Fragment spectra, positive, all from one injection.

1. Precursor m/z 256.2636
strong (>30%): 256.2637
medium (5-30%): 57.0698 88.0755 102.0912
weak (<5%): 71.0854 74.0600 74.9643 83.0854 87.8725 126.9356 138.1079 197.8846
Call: [M+H]+ of C16H33NO; probably Palmitamide, CCCCCCCCCCCCCCCC(N)=O or a near isomer. Likely class: Fatty Acyls. (p = 0.84). Elutes at 774 s.
Peaks: 57.0698 C4H9+ loss of C12H25NO; 71.0854 C5H11+ loss of C11H23NO; 74.0600 C3H8NO+ loss of C13H26; 83.0854 C6H11+ loss of C10H23NO; 88.0755 C4H10NO+ loss of C12H24; 102.0912 C5H12NO+ loss of C11H22; 256.2637 precursor
Chance of each structure for C16H33NO [M+H]+: Palmitamide, CCCCCCCCCCCCCCCC(N)=O, p=0.84; not listed, p=0.16

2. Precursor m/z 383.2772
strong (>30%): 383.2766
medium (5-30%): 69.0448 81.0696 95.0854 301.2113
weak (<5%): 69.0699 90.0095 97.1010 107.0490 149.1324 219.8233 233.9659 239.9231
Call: By mass alone: 149.1324 C11H17+, 107.0490 C7H7O+, 97.1010 C7H13+, 95.0854 C7H11+, 81.0696 C6H9+, 69.0699 C5H9+, 69.0448 C3H5N2+. Elutes at 775 s.

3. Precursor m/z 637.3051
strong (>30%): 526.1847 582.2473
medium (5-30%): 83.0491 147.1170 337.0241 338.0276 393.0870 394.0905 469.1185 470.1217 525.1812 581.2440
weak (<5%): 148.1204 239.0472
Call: Tentative composition C33H51O8P2+. A better scan would help confirm this. Elutes at 780 s.

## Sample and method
Organism: Bifidobacterium longum
Mass spectrometer: Orbitrap Fusion Lumos
Preparation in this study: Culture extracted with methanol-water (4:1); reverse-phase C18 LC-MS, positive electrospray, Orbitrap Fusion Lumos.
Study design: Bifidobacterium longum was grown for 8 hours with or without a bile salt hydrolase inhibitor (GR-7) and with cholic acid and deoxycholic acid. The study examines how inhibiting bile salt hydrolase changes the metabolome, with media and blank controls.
Run details: material: culture; extract: methanol-water (4:1); treatment: cholic acid and deoxycholic acid without GR-7; time: 8 hours; method: C18 reverse phase, positive ESI, Orbitrap Fusion Lumos
Data set: Bile salt hydrolase Inhibitor (GR-7) and Cholic acid (CA)/Deoxycholic Acid (DCA) treated Bifidobacterium Samples
Tags: Bifidobacterium, Bile Acids, GR-7
